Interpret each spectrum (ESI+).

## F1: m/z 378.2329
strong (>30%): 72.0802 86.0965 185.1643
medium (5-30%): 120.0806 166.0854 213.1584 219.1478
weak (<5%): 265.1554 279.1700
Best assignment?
Fragments with one fitting formula: 120.0806 C8H10N+, 86.0965 C5H12N+, 72.0802 C4H10N+. Possible markers: 120.0806 (phenylalanine immonium), 86.0965 (leucine or isoleucine immonium). No formula scored well. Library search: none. Retention time: 3.4 min.

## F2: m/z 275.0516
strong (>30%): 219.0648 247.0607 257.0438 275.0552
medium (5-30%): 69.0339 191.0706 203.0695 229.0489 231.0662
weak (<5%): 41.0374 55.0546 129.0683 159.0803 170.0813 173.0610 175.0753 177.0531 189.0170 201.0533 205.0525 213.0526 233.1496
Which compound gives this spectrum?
Ion formula probably C14H11O6+. Retention time: 3.4 min.
Peaks:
- 275.0552: precursor
- 257.0438: C14H9O5+ (H2O lost)
- 247.0607: C13H11O5+ (CO lost)
- 231.0662: C13H11O4+ (CO2 lost)
- 229.0489: C13H9O4+ (CH2O2 lost)
- 219.0648: C12H11O4+ (C2O2 lost)
- 203.0695: C12H11O3+ (C2O3 lost)
- 201.0533: C12H9O3+ (C2H2O3 lost)
- 191.0706: C11H11O3+ (C3O3 lost)
- 175.0753: C11H11O2+ (C3O4 lost)
- 69.0339: C4H5O+
- 41.0374: C3H5+

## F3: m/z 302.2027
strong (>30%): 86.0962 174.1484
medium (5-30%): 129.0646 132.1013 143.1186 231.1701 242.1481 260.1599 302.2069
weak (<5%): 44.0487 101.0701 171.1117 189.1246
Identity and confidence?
Fragments with one fitting formula: 143.1186 C7H15N2O+, 86.0962 C5H12N+. Possible markers: 86.0962 (leucine or isoleucine immonium). No formula scored well. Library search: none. Retention time: 3.4 min.

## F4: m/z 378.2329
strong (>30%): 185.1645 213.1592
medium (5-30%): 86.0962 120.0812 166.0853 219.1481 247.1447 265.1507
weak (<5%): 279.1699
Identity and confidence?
Fragments with one fitting formula: 120.0812 C8H10N+, 86.0962 C5H12N+. No formula scored well. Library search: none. Retention time: 3.4 min.

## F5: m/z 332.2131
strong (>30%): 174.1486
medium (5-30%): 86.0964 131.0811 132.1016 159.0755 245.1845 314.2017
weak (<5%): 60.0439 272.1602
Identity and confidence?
Fragments with one fitting formula: 131.0811 C5H11N2O2+, 86.0964 C5H12N+. Possible markers: 86.0964 (leucine or isoleucine immonium). No formula scored well. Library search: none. Retention time: 3.4 min.

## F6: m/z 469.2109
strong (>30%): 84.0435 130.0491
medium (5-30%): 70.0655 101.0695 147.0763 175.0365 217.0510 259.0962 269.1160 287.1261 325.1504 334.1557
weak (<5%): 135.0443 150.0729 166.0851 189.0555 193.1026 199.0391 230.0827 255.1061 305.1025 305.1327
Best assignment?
Fragments with one fitting formula: 130.0491 C5H8NO3+, 70.0655 C4H8N+. No formula scored well. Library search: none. Retention time: 3.4 min.

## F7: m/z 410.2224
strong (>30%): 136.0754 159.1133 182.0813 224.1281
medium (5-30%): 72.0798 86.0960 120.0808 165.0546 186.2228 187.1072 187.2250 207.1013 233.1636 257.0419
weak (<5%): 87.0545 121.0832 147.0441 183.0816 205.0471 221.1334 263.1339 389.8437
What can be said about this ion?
Fragments with one fitting formula: 120.0808 C8H10N+, 86.0960 C5H12N+, 72.0798 C4H10N+. Possible markers: 120.0808 (phenylalanine immonium). No formula scored well. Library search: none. Retention time: 3.4 min.

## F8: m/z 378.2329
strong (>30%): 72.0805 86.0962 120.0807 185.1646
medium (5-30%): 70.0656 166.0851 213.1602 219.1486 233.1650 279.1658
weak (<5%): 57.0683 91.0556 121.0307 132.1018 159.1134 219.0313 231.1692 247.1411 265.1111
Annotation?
Fragments with one fitting formula: 120.0807 C8H10N+, 86.0962 C5H12N+, 72.0805 C4H10N+, 70.0656 C4H8N+. Possible markers: 120.0807 (phenylalanine immonium), 86.0962 (leucine or isoleucine immonium). No formula scored well. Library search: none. Retention time: 3.4 min.

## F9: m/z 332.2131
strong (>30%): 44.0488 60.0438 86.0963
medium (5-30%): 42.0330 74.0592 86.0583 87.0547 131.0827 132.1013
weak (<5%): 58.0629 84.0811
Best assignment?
Fragments with one fitting formula: 87.0547 C3H7N2O+, 86.0963 C5H12N+, 74.0592 C3H8NO+, 60.0438 C2H6NO+, 44.0488 C2H6N+, 42.0330 C2H4N+. Possible markers: 86.0963 (leucine or isoleucine immonium). No formula scored well. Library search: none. Retention time: 3.4 min.

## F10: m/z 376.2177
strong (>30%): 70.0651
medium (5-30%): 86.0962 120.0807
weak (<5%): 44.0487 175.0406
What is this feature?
Fragments with one fitting formula: 120.0807 C8H10N+, 86.0962 C5H12N+, 70.0651 C4H8N+. Possible markers: 120.0807 (phenylalanine immonium), 70.0651 (proline immonium). No formula scored well. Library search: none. Retention time: 3.4 min.

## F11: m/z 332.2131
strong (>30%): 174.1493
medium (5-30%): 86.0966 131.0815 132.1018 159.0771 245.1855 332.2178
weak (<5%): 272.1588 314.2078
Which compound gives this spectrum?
Fragments with one fitting formula: 86.0966 C5H12N+. No formula scored well. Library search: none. Retention time: 3.4 min.

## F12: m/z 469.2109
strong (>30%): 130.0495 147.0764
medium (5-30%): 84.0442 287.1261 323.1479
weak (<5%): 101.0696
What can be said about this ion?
Fragments with one fitting formula: 130.0495 C5H8NO3+, 84.0442 C4H6NO+. No formula scored well. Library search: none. Retention time: 3.4 min.

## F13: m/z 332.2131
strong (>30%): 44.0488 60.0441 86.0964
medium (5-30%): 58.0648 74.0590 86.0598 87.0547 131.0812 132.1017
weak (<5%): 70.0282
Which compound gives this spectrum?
Fragments with one fitting formula: 131.0812 C5H11N2O2+, 87.0547 C3H7N2O+, 86.0964 C5H12N+, 86.0598 C4H8NO+, 74.0590 C3H8NO+, 60.0441 C2H6NO+, 58.0648 C3H8N+, 44.0488 C2H6N+. Possible markers: 86.0964 (leucine or isoleucine immonium). No formula scored well. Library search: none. Retention time: 3.4 min.

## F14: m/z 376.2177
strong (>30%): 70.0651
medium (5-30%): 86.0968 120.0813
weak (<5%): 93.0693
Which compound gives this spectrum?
Fragments with one fitting formula: 120.0813 C8H10N+, 86.0968 C5H12N+, 70.0651 C4H8N+. Possible markers: 120.0813 (phenylalanine immonium), 86.0968 (leucine or isoleucine immonium), 70.0651 (proline immonium). No formula scored well. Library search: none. Retention time: 3.4 min.

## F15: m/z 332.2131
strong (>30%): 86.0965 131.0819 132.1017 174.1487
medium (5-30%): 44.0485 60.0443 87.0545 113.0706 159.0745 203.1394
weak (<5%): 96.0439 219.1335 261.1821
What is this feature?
Fragments with one fitting formula: 113.0706 C5H9N2O+, 87.0545 C3H7N2O+, 86.0965 C5H12N+, 60.0443 C2H6NO+, 44.0485 C2H6N+. Possible markers: 86.0965 (leucine or isoleucine immonium). No formula scored well. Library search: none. Retention time: 3.4 min.

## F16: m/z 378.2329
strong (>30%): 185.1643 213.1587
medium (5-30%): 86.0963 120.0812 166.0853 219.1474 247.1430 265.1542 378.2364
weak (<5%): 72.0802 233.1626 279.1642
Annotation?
Fragments with one fitting formula: 120.0812 C8H10N+, 86.0963 C5H12N+. Possible markers: 86.0963 (leucine or isoleucine immonium). No formula scored well. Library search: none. Retention time: 3.4 min.

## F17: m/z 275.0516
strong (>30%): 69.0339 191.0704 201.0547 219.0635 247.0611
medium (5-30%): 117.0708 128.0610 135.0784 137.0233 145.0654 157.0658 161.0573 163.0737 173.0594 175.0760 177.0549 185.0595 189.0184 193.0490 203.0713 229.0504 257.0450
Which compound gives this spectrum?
Likely formula C14H10O6 ([M+H]+, ion C14H11O6+). Retention time: 3.4 min.
Peaks:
- 257.0450: C14H9O5+ (H2O lost)
- 247.0611: C13H11O5+ (CO lost)
- 229.0504: C13H9O4+ (CH2O2 lost)
- 219.0635: C12H11O4+ (C2O2 lost)
- 203.0713: C12H11O3+ (C2O3 lost)
- 201.0547: C12H9O3+ (C2H2O3 lost)
- 193.0490: C10H9O4+ (C4H2O2 lost)
- 191.0704: C11H11O3+ (C3O3 lost)
- 185.0595: C12H9O2+ (C2H2O4 lost)
- 177.0549: C10H9O3+ (C4H2O3 lost)
- 175.0760: C11H11O2+ (C3O4 lost)
- 173.0594: C11H9O2+
- 145.0654: C10H9O+
- 137.0233: C7H5O3+
- 69.0339: C4H5O+

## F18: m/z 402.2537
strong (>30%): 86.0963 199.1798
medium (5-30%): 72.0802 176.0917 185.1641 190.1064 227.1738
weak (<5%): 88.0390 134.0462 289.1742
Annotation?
Fragments with one fitting formula: 86.0963 C5H12N+, 72.0802 C4H10N+. Possible markers: 86.0963 (leucine or isoleucine immonium). No formula scored well. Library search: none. Retention time: 3.4 min.

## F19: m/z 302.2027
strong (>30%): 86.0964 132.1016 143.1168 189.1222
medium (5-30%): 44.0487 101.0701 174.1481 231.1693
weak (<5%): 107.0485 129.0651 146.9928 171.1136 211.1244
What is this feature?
Fragments with one fitting formula: 101.0701 C4H9N2O+, 86.0964 C5H12N+, 44.0487 C2H6N+. Possible markers: 86.0964 (leucine or isoleucine immonium). No formula scored well. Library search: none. Retention time: 3.4 min.

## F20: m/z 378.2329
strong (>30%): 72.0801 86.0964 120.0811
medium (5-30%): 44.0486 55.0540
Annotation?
Fragments with one fitting formula: 120.0811 C8H10N+, 86.0964 C5H12N+, 72.0801 C4H10N+, 55.0540 C4H7+, 44.0486 C2H6N+. Possible markers: 120.0811 (phenylalanine immonium), 86.0964 (leucine or isoleucine immonium). No formula scored well. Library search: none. Retention time: 3.4 min.

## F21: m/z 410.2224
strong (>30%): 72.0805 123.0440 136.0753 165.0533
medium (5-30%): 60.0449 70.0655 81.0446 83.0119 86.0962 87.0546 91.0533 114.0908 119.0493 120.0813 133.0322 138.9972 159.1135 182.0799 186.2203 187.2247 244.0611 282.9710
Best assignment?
Fragments with one fitting formula: 120.0813 C8H10N+, 87.0546 C3H7N2O+, 86.0962 C5H12N+, 83.0119 C4H3O2+, 81.0446 C4H5N2+, 72.0805 C4H10N+, 70.0655 C4H8N+, 60.0449 C2H6NO+. Tentative formulas, best first: C17H37N3O4PS+ 0.10. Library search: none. Retention time: 3.4 min.

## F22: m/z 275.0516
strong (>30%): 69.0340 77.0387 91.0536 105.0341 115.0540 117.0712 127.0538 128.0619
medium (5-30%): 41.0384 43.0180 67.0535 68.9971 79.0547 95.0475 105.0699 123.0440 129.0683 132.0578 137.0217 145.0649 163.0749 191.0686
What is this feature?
Fragments with one fitting formula: 115.0540 C9H7+, 105.0699 C8H9+, 91.0536 C7H7+, 79.0547 C6H7+, 77.0387 C6H5+, 69.0340 C4H5O+, 67.0535 C5H7+, 43.0180 C2H3O+, 41.0384 C3H5+. Possible markers: 91.0536 (benzyl or tropylium). Tentative formulas, best first: C12H12NaO6+ 0.33. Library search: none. Retention time: 3.4 min.

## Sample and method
Organism: Penicillium atrosanguineum
Mass spectrometer: 6545 Q-TOF LC/MS
Preparation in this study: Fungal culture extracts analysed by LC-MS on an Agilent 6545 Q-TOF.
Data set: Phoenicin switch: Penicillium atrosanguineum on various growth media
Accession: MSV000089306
